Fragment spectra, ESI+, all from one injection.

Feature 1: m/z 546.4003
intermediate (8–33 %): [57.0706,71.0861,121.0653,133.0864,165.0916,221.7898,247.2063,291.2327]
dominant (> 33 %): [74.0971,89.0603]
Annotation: Ion formula probably C29H56NO8+. tR 619 s.
Annotated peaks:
  291.2327 = C19H31O2+
  247.2063 = C17H27O+
  165.0916 = C10H13O2+
  121.0653 = C8H9O+
  71.0861 = C5H11+
  57.0706 = C4H9+

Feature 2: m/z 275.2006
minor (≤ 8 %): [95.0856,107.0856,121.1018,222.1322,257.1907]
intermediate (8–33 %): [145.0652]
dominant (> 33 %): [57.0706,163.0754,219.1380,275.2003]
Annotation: C18H27O2+; most likely C18H26O2 as [M+H]+. No structure assigned. Class: Benzene and substituted derivatives. tR 608 s.
Possible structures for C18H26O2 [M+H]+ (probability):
  4-(3,5-ditert-butyl-4-hydroxyphenyl)but-3-en-2-one, CC(=O)C=Cc1cc(C(C)(C)C)c(O)c(C(C)(C)C)c1: 0.20
  3-(3,5-ditert-butyl-4-hydroxyphenyl)-2-methylprop-2-enal, CC(C=O)=Cc1cc(C(C)(C)C)c(O)c(C(C)(C)C)c1: 0.15
  none of these: 0.65
Annotated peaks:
  275.2003 = C18H27O2+ precursor
  219.1380 = C14H19O2+ (C4H8 lost)
  163.0754 = C10H11O2+
  145.0652 = C10H9O+
  95.0856 = C7H11+
  57.0706 = C4H9+

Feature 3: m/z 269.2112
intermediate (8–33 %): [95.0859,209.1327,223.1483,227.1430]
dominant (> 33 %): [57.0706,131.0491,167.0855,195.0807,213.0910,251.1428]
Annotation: Ion formula C16H29O3+; adduct and structure open. tR 582 s.

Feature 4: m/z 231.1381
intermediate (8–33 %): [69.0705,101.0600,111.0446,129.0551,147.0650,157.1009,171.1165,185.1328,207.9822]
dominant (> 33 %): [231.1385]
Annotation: Ion formula C15H19O2+; adduct and structure open. tR 558 s.
Annotated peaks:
  231.1385 = C15H19O2+ precursor
  185.1328 = C14H17+ (CH2O2 lost)
  171.1165 = C13H15+ (C2H4O2 lost)
  157.1009 = C12H13+ (C3H6O2 lost)
  111.0446 = C6H7O2+
  101.0600 = C5H9O2+
  69.0705 = C5H9+

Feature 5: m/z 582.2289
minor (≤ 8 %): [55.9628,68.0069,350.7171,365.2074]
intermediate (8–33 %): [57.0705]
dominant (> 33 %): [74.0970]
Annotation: Low-mass fragments fit 74.0970 C4H12N+, 57.0705 C4H9+. No confident formula. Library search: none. tR 524 s.

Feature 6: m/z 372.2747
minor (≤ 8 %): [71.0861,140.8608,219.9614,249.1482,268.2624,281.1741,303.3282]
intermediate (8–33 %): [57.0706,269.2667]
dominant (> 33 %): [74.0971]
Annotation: Low-mass fragments fit 74.0971 C4H12N+. Candidate ion formulas, none certain: C20H38NO5+ (33% of fragment height). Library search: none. tR 539 s.

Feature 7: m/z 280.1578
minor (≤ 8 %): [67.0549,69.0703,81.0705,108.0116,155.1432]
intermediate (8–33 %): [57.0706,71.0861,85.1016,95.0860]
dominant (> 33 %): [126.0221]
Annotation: C12H26NO4S+; most likely C12H25NO4S as [M+H]+. No structure assigned. Class: Fatty Acyls. tR 526 s.
Possible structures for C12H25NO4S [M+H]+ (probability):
  Tau-C10:0, CCCCCCCCCC(=O)NCCS(=O)(=O)O: 0.30
  none of these: 0.70
Annotated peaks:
  155.1432 = C10H19O+
  126.0221 = C2H8NO3S+
  108.0116 = C2H6NO2S+
  95.0860 = C7H11+
  85.1016 = C6H13+
  81.0705 = C6H9+
  71.0861 = C5H11+
  57.0706 = C4H9+

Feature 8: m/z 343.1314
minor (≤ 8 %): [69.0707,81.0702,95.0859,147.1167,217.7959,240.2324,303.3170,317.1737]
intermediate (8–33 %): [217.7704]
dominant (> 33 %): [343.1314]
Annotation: Low-mass fragments fit 95.0859 C7H11+, 81.0702 C6H9+. No confident formula. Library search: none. tR 612 s.

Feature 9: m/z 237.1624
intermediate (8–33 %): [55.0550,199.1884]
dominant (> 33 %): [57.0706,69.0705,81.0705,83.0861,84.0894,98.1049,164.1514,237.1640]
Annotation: Low-mass fragments fit 83.0861 C6H11+, 81.0705 C6H9+, 69.0705 C5H9+. No confident formula. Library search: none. tR 563 s.

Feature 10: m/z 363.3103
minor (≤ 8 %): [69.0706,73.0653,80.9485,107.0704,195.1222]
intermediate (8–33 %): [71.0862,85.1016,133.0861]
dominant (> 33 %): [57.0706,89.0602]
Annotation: Likely 3,6,9,12-Tetraoxatetracosan-1-ol, CCCCCCCCCCCCOCCOCCOCCOCCO or a close isomer (C20H42O5, [M+H]+). Class: Organooxygen compounds. tR 632 s.
Possible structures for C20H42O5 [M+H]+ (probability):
  3,6,9,12-Tetraoxatetracosan-1-ol, CCCCCCCCCCCCOCCOCCOCCOCCO: 0.89
  none of these: 0.11
Annotated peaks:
  107.0704 = C4H11O3+
  85.1016 = C6H13+
  73.0653 = C4H9O+
  71.0862 = C5H11+
  57.0706 = C4H9+

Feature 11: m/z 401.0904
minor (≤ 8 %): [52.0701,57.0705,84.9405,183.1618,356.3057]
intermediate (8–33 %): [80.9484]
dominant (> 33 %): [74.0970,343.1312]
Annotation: Low-mass fragments fit 74.0970 C4H12N+, 57.0705 C4H9+. No confident formula. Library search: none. tR 592 s.

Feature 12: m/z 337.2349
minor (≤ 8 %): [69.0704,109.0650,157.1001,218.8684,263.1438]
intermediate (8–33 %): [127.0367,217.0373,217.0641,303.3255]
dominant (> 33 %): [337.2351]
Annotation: Ion formula probably C18H34NaO4+. This spectrum alone may not be enough to confirm it. tR 546 s.

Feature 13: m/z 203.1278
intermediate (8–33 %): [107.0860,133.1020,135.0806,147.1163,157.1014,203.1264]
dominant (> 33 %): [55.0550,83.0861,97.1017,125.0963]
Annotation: [M+H]+ of C10H18O4; best candidate, uncertain: COC(=O)CCCCCCCC(=O)O. tR 513 s.
Possible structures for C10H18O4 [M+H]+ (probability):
  COC(=O)CCCCCCCC(=O)O: 0.62
  Sebacic acid, O=C(O)CCCCCCCCC(=O)O: 0.09
  none of these: 0.29
Annotated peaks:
  203.1264 = C10H19O4+ precursor
  135.0806 = C9H11O+ (CH8O3 lost)
  125.0963 = C8H13O+ (C2H6O3 lost)
  107.0860 = C8H11+ (C2H8O4 lost)
  97.1017 = C7H13+
  83.0861 = C6H11+
  55.0550 = C4H7+

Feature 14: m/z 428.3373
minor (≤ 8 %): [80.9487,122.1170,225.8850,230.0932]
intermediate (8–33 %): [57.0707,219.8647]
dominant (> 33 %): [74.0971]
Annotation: Ion formula probably C24H46NO5+. tR 617 s.
Annotated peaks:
  74.0971 = C4H12N+
  57.0707 = C4H9+

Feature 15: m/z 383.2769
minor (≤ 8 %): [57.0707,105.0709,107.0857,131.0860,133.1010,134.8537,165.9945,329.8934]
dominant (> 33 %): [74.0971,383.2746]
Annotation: Low-mass fragments fit 131.0860 C10H11+, 107.0857 C8H11+, 74.0971 C4H12N+. No confident formula. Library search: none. tR 550 s.

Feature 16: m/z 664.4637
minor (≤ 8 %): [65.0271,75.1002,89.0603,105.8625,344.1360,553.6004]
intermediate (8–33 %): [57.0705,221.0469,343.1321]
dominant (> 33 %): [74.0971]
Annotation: Ion formula C34H66NO11+; adduct and structure open. This scan alone may not settle the call. tR 598 s.
Annotated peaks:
  344.1360 = C15H22NO8+
  89.0603 = C4H9O2+
  57.0705 = C4H9+

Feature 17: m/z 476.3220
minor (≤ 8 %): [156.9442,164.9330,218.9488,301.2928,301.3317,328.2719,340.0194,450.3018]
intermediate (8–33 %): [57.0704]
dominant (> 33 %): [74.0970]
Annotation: Low-mass fragments fit 74.0970 C4H12N+, 57.0704 C4H9+. Candidate ion formulas, none certain: C24H46NO8+ (45% of fragment height). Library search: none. tR 630 s.

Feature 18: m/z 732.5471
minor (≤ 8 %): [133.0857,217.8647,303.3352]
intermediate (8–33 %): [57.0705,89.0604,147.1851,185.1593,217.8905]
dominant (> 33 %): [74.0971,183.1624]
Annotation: Ion formula probably C36H78NO13+. tR 623 s.
Annotated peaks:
  133.0857 = C6H13O3+
  89.0604 = C4H9O2+
  57.0705 = C4H9+

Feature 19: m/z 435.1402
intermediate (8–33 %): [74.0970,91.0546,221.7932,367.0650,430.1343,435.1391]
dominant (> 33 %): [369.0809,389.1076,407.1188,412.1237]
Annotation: Low-mass fragments fit 91.0546 C7H7+, 74.0970 C4H12N+. No confident formula. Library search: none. tR 566 s.

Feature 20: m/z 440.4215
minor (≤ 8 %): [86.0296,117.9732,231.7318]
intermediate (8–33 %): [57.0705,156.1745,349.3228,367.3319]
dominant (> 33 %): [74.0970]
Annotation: Low-mass fragments fit 74.0970 C4H12N+, 57.0705 C4H9+. Candidate ion formulas, none certain: C26H54N3O2+ (44% of fragment height). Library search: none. tR 544 s.

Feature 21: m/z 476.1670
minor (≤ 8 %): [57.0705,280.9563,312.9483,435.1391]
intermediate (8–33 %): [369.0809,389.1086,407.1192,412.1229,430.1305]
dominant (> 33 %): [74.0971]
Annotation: Low-mass fragments fit 74.0971 C4H12N+, 57.0705 C4H9+. No confident formula. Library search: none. tR 591 s.

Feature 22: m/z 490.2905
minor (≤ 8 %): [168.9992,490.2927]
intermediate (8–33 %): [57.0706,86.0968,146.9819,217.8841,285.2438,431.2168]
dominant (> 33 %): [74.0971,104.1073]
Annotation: Tentatively the lipid LPC 14:0 (C22H46NO7P, [M+Na]+). tR 552 s.
Annotated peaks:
  490.2927 = C22H46NNaO7P+ precursor
  285.2438 = C17H33O3+
  146.9819 = C2H5NaO4P+
  104.1073 = C5H14NO+
  86.0968 = C5H12N+
  74.0971 = C4H12N+
  57.0706 = C4H9+

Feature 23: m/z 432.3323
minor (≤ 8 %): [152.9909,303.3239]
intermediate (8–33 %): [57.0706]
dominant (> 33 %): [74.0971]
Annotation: Ion formula probably C23H46NO6+. tR 595 s.
Annotated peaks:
  74.0971 = C4H12N+
  57.0706 = C4H9+

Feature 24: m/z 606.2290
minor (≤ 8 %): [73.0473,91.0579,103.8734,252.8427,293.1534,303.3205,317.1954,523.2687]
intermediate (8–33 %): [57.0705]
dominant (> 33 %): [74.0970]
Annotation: Low-mass fragments fit 74.0970 C4H12N+, 57.0705 C4H9+. No confident formula. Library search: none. tR 554 s.

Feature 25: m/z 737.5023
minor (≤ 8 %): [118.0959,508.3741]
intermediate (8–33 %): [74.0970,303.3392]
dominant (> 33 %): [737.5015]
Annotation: Ion formula probably C36H74NaO13+. Another ion of the same compound would help confirm this. tR 623 s.

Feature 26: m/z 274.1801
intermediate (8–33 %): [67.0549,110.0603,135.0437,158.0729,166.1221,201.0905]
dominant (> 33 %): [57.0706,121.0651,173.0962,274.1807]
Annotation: C17H24NO2+; most likely C17H23NO2 as [M+H]+. No structure assigned. tR 549 s.
Possible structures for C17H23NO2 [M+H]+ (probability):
  6-(4-methoxyphenyl)-N-(2-methylpropyl)hexa-3,5-dienamide, COc1ccc(C=CC=CCC(=O)NCC(C)C)cc1: 0.39
  none of these: 0.61
Annotated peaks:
  274.1807 = C17H24NO2+ precursor
  173.0962 = C12H13O+
  158.0729 = C11H10O+•
  135.0437 = C8H7O2+
  121.0651 = C8H9O+
  110.0603 = C6H8NO+
  67.0549 = C5H7+
  57.0706 = C4H9+

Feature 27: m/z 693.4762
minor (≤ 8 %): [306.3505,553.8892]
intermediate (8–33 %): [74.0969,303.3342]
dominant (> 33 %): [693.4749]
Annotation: Ion formula C34H70NaO12+; adduct and structure open. Another ion of the same compound would help confirm this. tR 624 s.

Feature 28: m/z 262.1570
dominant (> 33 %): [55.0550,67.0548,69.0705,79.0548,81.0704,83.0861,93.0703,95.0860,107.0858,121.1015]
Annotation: Low-mass fragments fit 121.1015 C9H13+, 107.0858 C8H11+, 95.0860 C7H11+, 93.0703 C7H9+, 83.0861 C6H11+, 81.0704 C6H9+, 79.0548 C6H7+, 69.0705 C5H9+, 67.0548 C5H7+. No confident formula. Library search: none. tR 550 s.

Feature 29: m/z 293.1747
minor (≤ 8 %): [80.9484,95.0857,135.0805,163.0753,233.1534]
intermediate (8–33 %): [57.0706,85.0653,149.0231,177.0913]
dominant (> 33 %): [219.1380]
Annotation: C17H25O4+; most likely C17H24O4 as [M+H]+. No structure assigned. tR 610 s.
Annotated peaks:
  219.1380 = C14H19O2+ (C3H6O2 lost)
  177.0913 = C11H13O2+
  163.0753 = C10H11O2+
  149.0231 = C8H5O3+
  85.0653 = C5H9O+
  57.0706 = C4H9+

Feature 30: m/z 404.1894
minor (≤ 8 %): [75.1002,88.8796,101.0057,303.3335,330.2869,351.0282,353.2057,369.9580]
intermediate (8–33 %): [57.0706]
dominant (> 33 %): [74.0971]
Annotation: Candidate ion formulas, none certain: C22H30NO4S+ (47% of fragment height). Top candidate: [M+H]+ of C22H29NO4S. Assuming C22H30NO4S+: assigned ions: 74.0971 C4H12N+, 57.0706 C4H9+. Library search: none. tR 510 s.

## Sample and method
Source given for the study: environmental samples
MS platform: Q Exactive
Setting: shipboard incubation experiment
Method: LC-MS/MS positive mode, Q Exactive
Material: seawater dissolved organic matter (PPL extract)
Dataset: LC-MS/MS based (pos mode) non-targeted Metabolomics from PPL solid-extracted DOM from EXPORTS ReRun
